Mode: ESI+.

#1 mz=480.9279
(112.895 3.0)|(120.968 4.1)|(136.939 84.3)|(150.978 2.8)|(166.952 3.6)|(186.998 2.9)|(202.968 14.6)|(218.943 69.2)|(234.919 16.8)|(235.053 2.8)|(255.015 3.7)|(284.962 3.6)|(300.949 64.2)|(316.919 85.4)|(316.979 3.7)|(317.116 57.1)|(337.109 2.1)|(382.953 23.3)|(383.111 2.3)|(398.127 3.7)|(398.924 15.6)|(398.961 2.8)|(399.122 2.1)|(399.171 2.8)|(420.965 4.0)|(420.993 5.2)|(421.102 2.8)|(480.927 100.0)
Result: Reads as inorganic or metal-containing ion. Observed at 27 s.

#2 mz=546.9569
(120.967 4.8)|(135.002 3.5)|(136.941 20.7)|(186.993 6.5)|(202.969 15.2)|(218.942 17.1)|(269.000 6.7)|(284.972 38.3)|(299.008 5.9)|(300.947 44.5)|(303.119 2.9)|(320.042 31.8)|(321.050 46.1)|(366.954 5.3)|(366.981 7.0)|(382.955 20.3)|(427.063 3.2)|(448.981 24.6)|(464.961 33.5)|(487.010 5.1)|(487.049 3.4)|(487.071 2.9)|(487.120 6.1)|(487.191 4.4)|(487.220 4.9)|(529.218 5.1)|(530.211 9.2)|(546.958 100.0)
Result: Reads as inorganic or metal-containing ion. Observed at 27 s.

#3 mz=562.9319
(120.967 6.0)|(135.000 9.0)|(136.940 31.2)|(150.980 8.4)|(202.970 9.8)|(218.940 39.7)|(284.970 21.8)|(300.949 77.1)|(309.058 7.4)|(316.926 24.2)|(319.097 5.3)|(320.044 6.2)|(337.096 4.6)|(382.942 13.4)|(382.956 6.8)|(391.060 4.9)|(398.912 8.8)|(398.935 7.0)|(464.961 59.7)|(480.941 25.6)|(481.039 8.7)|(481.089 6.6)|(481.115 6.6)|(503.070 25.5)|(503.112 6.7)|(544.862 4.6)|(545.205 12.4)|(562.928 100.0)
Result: Reads as inorganic or metal-containing ion. A better scan would help confirm this. Observed at 27 s.

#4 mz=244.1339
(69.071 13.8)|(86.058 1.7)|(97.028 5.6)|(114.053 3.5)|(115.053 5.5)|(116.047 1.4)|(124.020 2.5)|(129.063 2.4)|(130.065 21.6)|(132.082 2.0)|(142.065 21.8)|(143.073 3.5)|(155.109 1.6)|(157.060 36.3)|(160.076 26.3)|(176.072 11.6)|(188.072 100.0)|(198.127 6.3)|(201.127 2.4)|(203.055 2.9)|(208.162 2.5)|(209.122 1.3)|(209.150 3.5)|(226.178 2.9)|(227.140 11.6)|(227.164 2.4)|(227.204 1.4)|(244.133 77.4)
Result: Likely formula C15H17NO2 ([M+H]+, ion C15H18NO2+). Likely class: Indoles and derivatives. Observed at 31 s.
Peak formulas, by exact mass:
- m/z 69.071 C5H9+
- m/z 97.028 C5H5O2+
- m/z 115.053 C9H7+
- m/z 130.065 C9H8N+
- m/z 142.065 C10H8N+
- m/z 160.076 C10H10NO+
- m/z 188.072 C11H10NO2+
- m/z 198.127 C14H16N+
- m/z 244.133 precursor

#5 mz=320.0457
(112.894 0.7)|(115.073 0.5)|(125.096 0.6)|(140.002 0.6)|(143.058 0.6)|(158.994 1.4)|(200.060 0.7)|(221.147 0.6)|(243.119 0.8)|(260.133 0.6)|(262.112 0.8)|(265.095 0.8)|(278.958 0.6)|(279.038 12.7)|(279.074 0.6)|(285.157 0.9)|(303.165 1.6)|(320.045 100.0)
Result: Tentative formulas, best first: C11H14NO8S+ (38% of fragment height). Observed at 31 s.

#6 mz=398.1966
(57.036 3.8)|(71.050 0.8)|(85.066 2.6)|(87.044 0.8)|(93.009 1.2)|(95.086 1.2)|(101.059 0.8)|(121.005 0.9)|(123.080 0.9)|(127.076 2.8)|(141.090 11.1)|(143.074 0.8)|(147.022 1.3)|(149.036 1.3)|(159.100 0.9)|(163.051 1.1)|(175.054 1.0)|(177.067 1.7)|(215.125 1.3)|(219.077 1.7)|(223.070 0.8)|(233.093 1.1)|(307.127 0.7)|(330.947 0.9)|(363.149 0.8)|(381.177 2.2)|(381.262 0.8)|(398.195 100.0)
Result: Best ion formula, uncertain: C21H29NNaO5+. Another ion of the same compound would help confirm this. Observed at 31 s.
Peak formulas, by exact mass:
- m/z 71.050 C4H7O+
- m/z 87.044 C4H7O2+
- m/z 95.086 C7H11+
- m/z 101.059 C5H9O2+
- m/z 123.080 C8H11O+
- m/z 127.076 C7H11O2+
- m/z 141.090 C8H13O2+
- m/z 159.100 C8H15O3+
- m/z 215.125 C9H20NaO4+
- m/z 219.077 C14H12NaO+
- m/z 233.093 C15H14NaO+
- m/z 398.195 precursor

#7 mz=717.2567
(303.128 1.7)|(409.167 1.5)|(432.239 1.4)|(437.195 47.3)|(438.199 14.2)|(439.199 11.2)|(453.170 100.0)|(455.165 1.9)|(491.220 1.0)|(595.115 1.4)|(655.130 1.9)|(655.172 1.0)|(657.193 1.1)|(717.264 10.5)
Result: Tentative formulas, best first: C32H46O16P+ (93% of fragment height). Observed at 34 s.

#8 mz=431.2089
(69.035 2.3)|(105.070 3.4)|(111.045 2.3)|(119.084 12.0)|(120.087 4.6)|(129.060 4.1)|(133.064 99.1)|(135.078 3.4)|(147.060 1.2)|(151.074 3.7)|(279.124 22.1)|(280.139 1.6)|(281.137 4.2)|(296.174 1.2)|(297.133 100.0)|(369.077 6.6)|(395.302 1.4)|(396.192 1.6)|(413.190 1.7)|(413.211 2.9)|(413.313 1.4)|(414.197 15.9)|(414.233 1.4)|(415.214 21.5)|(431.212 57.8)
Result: Tentative formulas, best first: C24H31O7+ (65% of fragment height). The first would be C24H30O7 as [M+H]+. Under C24H31O7+: fragment formulas: 297.133 C15H21O6+, 281.137 C15H21O5+, 279.124 C15H19O5+, 133.064 C9H9O+, 119.084 C9H11+. Observed at 36 s.

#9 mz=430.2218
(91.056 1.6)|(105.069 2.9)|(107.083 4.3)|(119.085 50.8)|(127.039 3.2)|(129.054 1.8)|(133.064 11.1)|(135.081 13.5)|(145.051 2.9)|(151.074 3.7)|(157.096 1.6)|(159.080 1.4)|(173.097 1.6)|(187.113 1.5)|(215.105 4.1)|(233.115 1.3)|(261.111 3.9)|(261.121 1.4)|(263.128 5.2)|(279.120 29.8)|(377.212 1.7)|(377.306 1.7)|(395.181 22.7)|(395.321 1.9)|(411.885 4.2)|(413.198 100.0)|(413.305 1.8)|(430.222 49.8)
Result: Likely formula C24H28O6 ([M+NH4]+, ion C24H32NO6+). A better scan would help confirm this. Observed at 39 s.
Peak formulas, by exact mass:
- m/z 119.085 C9H11+
- m/z 133.064 C9H9O+
- m/z 135.081 C9H11O+
- m/z 215.105 C14H15O2+
- m/z 263.128 C15H19O4+
- m/z 413.198 C24H29O6+
- m/z 430.222 precursor

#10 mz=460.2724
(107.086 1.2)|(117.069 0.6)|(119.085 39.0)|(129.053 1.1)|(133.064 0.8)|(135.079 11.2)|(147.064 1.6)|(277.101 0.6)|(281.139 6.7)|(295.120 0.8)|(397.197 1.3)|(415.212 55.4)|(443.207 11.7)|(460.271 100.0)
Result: Best ion formula, uncertain: C26H38NO6+. Observed at 39 s.
Peak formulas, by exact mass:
- m/z 119.085 C9H11+
- m/z 135.079 C9H11O+
- m/z 281.139 C15H21O5+
- m/z 415.212 C24H31O6+
- m/z 460.271 precursor

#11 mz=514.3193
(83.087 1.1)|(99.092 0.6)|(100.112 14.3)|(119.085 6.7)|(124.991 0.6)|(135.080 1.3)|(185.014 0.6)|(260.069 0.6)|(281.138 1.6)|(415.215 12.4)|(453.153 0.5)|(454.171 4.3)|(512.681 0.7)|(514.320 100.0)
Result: Fragments with one fitting formula: 119.085 C9H11+, 100.112 C6H14N+, 83.087 C6H11+. Tentative formulas, best first: C27H48NO6S+ (78% of fragment height). Observed at 40 s.

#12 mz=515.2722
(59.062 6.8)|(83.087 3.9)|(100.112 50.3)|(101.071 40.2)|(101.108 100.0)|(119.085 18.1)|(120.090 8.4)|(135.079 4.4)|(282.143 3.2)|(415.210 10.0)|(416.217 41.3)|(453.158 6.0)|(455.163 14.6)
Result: Fragments with one fitting formula: 119.085 C9H11+, 101.108 C5H13N2+, 101.071 C4H9N2O+, 100.112 C6H14N+. Observed at 41 s.

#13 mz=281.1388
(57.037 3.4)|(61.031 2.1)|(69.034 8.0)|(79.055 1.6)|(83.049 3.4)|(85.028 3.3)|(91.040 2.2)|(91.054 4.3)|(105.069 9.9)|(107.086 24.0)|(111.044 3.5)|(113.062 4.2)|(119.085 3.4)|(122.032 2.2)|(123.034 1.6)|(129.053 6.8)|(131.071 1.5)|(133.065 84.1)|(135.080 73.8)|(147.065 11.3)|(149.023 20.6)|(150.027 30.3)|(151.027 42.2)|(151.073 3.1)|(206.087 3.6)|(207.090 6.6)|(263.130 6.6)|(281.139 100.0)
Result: Likely formula C15H20O5 ([M+H]+, ion C15H21O5+). Observed at 48 s.
Peak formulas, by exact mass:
- m/z 69.034 C4H5O+
- m/z 83.049 C5H7O+
- m/z 91.054 C7H7+
- m/z 105.069 C8H9+
- m/z 107.086 C8H11+
- m/z 111.044 C6H7O2+
- m/z 119.085 C9H11+
- m/z 129.053 C6H9O3+
- m/z 133.065 C9H9O+
- m/z 135.080 C9H11O+
- m/z 147.065 C6H11O4+
- m/z 149.023 C8H5O3+
- m/z 281.139 precursor

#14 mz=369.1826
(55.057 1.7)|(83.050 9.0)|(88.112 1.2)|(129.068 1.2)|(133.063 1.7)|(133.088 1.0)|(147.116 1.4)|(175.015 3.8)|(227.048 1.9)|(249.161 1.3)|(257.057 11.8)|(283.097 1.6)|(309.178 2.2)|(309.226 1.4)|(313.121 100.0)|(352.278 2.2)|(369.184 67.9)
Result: Best ion formula, uncertain: C21H25N2O4+. A better scan would help confirm this. Observed at 48 s.

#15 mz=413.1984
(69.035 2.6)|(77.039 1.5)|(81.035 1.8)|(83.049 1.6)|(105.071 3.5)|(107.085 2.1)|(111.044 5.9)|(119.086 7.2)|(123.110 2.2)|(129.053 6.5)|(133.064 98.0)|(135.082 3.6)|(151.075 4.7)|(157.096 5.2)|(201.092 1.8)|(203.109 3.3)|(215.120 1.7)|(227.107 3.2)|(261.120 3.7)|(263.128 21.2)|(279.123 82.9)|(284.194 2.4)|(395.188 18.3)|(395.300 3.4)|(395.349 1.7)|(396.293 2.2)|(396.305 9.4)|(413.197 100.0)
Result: Likely formula C24H28O6 ([M+H]+, ion C24H29O6+). Observed at 48 s.
Peak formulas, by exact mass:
- m/z 111.044 C6H7O2+
- m/z 119.086 C9H11+
- m/z 129.053 C6H9O3+
- m/z 133.064 C9H9O+
- m/z 151.075 C9H11O2+
- m/z 263.128 C15H19O4+
- m/z 279.123 C15H19O5+
- m/z 395.188 C24H27O5+
- m/z 413.197 precursor

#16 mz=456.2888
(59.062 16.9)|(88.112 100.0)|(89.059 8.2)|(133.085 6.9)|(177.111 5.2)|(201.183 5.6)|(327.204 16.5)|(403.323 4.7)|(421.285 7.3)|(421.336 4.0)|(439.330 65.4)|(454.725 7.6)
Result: Fragments with one fitting formula: 89.059 C4H9O2+, 88.112 C5H14N+. Observed at 49 s.

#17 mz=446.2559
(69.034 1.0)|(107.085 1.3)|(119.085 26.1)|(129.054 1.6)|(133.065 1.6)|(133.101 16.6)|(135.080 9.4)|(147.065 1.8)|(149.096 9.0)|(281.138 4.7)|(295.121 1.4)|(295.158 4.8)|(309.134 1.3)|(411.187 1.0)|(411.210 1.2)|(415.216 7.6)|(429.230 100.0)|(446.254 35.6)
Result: Tentative formulas, best first: C25H36NO6+ (86% of fragment height); C22H40NO6S+ (98% of fragment height). The first would be C25H32O6 as [M+NH4]+. Under C25H36NO6+: fragments: 429.230 C25H33O6+, 281.138 C15H21O5+, 149.096 C10H13O+, 135.080 C9H11O+, 133.101 C10H13+, 119.085 C9H11+. Observed at 51 s.

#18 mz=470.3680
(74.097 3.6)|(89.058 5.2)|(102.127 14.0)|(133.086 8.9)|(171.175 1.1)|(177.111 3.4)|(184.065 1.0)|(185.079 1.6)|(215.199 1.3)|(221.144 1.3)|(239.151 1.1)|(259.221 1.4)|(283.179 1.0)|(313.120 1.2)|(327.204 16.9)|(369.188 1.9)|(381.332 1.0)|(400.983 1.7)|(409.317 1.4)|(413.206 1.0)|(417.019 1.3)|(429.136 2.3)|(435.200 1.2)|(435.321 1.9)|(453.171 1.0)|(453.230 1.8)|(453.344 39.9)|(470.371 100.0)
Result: Best ion formula, uncertain: C23H52NO8+. Observed at 52 s.
Peak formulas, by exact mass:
- m/z 89.058 C4H9O2+
- m/z 133.086 C6H13O3+
- m/z 177.111 C8H17O4+
- m/z 453.344 C23H49O8+
- m/z 470.371 precursor

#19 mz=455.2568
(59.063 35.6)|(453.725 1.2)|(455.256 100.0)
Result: Best ion formula, uncertain: C26H35N2O5+. Another ion of the same compound would help confirm this. Observed at 54 s.

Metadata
Source: Mus musculus
Strain: C57BL/6
Material: plasma
Time: 24 weeks of age
Treatment: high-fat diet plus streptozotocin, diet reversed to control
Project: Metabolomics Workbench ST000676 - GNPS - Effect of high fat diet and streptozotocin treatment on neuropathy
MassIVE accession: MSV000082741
